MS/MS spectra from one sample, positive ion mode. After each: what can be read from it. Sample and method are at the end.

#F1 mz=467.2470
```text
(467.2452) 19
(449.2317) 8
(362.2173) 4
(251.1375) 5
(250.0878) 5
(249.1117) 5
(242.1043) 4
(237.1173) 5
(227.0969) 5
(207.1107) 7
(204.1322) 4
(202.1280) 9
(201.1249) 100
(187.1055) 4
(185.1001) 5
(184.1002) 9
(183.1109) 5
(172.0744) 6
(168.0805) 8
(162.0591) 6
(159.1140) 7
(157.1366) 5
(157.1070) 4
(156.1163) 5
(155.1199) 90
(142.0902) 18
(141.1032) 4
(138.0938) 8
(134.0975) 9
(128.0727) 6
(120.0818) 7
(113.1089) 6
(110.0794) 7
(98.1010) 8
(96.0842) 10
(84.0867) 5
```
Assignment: By mass alone: 134.0975 C9H12N+, 120.0818 C8H10N+. It comes off at 3.0 min.

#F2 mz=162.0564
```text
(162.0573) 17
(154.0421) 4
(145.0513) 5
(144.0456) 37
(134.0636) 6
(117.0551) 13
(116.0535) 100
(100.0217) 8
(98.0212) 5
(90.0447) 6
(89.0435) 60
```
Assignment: Ion formula probably C6H12NO2S+. The call may need more than this one scan. It comes off at 3.2 min.

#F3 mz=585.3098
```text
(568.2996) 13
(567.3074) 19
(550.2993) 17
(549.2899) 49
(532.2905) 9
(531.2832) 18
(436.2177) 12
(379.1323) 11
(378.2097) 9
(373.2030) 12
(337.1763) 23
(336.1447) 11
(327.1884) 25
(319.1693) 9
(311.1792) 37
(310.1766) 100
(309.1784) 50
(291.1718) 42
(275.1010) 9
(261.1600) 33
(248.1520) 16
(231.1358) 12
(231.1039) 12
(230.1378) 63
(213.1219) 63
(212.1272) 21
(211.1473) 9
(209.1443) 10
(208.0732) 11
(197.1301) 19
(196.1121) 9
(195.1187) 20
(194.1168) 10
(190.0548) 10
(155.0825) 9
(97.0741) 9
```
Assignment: Main product ions: 549.2899 C27H41N4O8+, 310.1766 C15H24N3O4+, 309.1784 C11H25N4O6+. C27H45N4O10+; most likely C27H44N4O10 as [M+H]+. No structure assigned. Class: Carboxylic acids and derivatives. It comes off at 2.9 min.
Candidates for C27H44N4O10 [M+H]+, with the chance of each: CC(C)CC(NCC(=O)C(O)C(O)C(O)CO)C(=O)N1CCCC1C(=O)N1CCCC1C(=O)N1CCCC1C(=O)O (in silico): 15% | CCC(C)C(NCC(=O)C(O)C(O)C(O)CO)C(=O)N1CCCC1C(=O)N1CCCC1C(=O)N1CCCC1C(=O)O (in silico): 5% | other: 80%

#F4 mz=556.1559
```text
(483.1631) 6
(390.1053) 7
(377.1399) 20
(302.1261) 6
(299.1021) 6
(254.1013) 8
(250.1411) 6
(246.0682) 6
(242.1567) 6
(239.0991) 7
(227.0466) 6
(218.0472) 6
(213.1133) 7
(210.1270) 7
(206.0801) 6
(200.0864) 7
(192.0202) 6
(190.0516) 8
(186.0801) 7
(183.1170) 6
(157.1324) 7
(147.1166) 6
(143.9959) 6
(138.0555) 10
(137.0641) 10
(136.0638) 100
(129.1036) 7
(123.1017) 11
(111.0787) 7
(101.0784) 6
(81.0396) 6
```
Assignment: By mass alone: 147.1166 C11H15+, 129.1036 C6H13N2O+. It comes off at 2.5 min.

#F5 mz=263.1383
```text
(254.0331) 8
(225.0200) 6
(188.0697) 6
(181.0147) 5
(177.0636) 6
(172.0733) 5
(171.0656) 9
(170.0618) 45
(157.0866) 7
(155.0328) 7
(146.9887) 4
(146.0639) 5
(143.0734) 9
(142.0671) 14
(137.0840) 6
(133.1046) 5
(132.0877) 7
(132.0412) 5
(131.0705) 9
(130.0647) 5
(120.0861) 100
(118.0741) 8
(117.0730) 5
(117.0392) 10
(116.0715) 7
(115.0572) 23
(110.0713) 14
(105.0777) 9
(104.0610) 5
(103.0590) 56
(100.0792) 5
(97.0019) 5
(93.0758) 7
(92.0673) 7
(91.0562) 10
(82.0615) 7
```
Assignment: Fragments: 188.0697 C11H10NO2+, 157.0866 C8H13O3+, 131.0705 C6H11O3+, 116.0715 C5H10NO2+. C14H19N2O3+; most likely C14H18N2O3 as [M+H]+. No structure assigned. Some main peaks are unassigned, so the spectrum may be mixed. It comes off at 2.9 min.

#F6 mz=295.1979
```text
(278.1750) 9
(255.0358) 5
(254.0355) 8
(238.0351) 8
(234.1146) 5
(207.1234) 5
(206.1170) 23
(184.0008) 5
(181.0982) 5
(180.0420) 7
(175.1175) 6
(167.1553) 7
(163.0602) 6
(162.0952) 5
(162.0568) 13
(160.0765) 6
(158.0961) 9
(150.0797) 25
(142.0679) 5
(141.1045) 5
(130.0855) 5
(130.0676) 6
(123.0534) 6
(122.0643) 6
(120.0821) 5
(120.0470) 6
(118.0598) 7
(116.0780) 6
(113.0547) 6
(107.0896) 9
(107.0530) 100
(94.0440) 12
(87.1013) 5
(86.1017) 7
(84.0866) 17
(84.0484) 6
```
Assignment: By mass alone: 167.1553 C10H19N2+, 120.0821 C8H10N+. It comes off at 2.9 min.

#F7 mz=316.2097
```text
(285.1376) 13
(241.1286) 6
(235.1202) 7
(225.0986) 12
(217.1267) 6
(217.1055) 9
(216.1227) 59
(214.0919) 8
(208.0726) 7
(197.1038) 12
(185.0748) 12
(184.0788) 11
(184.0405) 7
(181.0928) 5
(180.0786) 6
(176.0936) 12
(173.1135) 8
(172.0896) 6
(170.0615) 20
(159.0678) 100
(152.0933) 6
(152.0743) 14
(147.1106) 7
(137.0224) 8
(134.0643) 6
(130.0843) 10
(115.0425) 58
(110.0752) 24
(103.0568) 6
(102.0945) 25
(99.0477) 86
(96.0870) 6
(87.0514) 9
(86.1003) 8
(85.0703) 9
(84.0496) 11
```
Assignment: Fragment formulas: 216.1227 C10H18NO4+, 137.0224 C7H5O3+. C16H30NO5+; most likely C16H29NO5 as [M+H]+. No structure assigned. It comes off at 2.8 min.

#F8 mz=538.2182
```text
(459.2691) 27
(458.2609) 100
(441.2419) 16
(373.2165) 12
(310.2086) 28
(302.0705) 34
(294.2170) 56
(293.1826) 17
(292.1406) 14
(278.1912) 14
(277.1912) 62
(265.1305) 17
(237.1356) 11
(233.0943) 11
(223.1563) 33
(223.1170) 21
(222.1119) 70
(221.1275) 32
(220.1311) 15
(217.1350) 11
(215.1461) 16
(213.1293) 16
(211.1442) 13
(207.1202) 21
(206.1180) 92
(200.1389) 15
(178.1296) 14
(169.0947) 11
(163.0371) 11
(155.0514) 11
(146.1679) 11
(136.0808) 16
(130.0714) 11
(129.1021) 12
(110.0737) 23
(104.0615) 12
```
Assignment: C25H36N3O8S+; most likely C25H35N3O8S as [M+H]+. No structure assigned. This scan alone may not settle the call. It comes off at 3.3 min.

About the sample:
Organism or sample type: Mus musculus
MS platform: maXis 4G
Treatment: taurocholic acid gavage
Material: feces
Extract: methanol-water (7:3)
Data set: Bile acids gavage experiment
Repository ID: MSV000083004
